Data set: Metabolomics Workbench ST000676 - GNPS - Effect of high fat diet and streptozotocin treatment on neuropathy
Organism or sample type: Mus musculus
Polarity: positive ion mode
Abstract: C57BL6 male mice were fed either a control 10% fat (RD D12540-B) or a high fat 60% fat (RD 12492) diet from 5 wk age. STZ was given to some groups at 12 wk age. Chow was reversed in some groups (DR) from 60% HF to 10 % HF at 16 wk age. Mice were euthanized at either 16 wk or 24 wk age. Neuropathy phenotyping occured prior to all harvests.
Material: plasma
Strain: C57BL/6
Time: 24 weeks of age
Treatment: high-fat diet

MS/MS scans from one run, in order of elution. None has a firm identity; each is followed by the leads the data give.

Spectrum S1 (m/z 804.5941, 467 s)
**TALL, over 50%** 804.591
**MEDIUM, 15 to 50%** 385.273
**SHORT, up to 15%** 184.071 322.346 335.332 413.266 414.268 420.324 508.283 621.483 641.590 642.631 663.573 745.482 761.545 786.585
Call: Probably PE O-42:7, C47H82NO7P, as [M+H]+.

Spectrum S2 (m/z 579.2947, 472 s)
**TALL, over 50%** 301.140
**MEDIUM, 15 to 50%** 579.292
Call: Ion formula probably C32H44NaO8+.

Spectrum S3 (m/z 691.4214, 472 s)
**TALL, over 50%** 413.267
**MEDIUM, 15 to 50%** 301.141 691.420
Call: Ion formula probably C40H60NaO8+. A better scan would help confirm this.

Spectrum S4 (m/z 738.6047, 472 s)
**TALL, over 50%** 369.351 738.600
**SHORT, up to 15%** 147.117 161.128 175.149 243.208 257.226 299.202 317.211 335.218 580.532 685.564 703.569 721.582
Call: [M+NH4]+ of C47H76O5; a weak lead is CCCCCC(O)C=CC1C(O)CC(=O)C1CC=CCCCC(=O)OC1CCC2(C)C(=CCC3C2CCC2(C)C(C(C)CCCC(C)C)CCC32)C1 or something close to it.
Possible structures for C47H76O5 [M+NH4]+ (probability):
- CCCCCC(O)C=CC1C(O)CC(=O)C1CC=CCCCC(=O)OC1CCC2(C)C(=CCC3C2CCC2(C)C(C(C)CCCC(C)C)CCC32)C1: 30%
- not listed: 70%

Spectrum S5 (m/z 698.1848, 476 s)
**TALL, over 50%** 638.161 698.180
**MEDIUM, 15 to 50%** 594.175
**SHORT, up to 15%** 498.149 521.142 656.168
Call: Mass differences fit C2H2O to 656.168, C2H4O2 to 638.161.

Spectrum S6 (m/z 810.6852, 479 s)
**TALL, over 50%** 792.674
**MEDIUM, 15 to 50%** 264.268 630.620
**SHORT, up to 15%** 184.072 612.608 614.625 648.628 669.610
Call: Tentatively the lipid HexCer 42:2;O2 (C48H91NO8, [M+H]+).

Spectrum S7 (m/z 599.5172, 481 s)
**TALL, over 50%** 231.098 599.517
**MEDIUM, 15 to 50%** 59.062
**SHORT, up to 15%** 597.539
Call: Ion formula probably C38H67N2O3+. This ion alone may not settle the call.

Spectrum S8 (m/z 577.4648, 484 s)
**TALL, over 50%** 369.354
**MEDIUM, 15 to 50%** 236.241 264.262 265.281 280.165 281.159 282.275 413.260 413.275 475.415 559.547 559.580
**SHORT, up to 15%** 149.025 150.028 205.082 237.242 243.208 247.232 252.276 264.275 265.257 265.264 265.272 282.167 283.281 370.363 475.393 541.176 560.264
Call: Ion formula probably C39H61O3+. A better scan would help confirm this.

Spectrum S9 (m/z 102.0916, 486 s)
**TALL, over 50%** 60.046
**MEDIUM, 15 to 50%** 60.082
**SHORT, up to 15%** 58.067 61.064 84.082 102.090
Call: Ion formula probably C5H12NO+.

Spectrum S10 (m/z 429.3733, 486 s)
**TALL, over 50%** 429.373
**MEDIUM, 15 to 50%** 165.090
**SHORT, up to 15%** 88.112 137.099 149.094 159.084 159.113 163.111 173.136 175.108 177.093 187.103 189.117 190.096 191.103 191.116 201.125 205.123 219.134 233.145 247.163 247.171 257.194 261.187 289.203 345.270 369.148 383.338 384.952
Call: Ion formula probably C29H49O2+. A better scan would help confirm this.

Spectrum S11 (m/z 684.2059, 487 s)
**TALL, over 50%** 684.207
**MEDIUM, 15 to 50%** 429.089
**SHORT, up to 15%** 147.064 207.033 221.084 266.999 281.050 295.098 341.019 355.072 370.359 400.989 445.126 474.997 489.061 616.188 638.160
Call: Reads as siloxane background ion.

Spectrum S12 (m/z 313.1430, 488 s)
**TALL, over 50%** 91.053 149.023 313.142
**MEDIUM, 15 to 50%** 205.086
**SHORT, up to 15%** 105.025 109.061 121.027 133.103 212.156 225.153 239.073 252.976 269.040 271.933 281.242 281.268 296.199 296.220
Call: Assigned ions: 205.086 C12H13O3+, 149.023 C8H5O3+, 91.053 C7H7+. [M+H]+ of C19H20O4; probably Benzyl butyl phthalate, CCCCOC(=O)c1ccccc1C(=O)OCc1ccccc1 or a near isomer. Likely class: Benzene and substituted derivatives.
Possible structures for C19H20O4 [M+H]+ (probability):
- Benzyl butyl phthalate, CCCCOC(=O)c1ccccc1C(=O)OCc1ccccc1: 71%
- not listed: 29%

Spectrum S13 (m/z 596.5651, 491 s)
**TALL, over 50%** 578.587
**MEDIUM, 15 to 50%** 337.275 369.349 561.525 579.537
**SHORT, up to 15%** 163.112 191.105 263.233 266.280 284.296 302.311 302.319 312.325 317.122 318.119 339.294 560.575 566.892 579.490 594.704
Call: Ion formula C37H74NO4+; adduct and structure open.

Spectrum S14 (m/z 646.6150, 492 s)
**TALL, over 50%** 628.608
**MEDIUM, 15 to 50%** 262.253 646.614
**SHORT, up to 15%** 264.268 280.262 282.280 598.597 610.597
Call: Fragment formulas: 610.597 C42H76NO+, 264.268 C18H34N+, 262.253 C18H32N+. Ion formula C42H80NO3+; adduct and structure open.

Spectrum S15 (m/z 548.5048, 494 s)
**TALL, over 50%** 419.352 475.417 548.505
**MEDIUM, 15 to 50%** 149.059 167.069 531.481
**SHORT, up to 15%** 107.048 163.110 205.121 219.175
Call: [M+NH4]+ of C35H62O3; probably Irganox 1076, CCCCCCCCCCCCCCCCCCOC(=O)CCc1cc(C(C)(C)C)c(O)c(C(C)(C)C)c1 or a near isomer. Likely class: Fatty Acyls.
Possible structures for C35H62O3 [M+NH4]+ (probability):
- Irganox 1076, CCCCCCCCCCCCCCCCCCOC(=O)CCc1cc(C(C)(C)C)c(O)c(C(C)(C)C)c1: 77%
- octadecyl 3-(2,3-ditert-butyl-4-hydroxyphenyl)propanoate, CCCCCCCCCCCCCCCCCCOC(=O)CCc1ccc(O)c(C(C)(C)C)c1C(C)(C)C: 3%
- not listed: 20%

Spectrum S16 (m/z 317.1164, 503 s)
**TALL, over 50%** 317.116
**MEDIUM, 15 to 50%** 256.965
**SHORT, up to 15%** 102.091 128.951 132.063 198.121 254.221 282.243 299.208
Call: Ion formula probably C16H22KO4+. This ion alone may not settle the call.
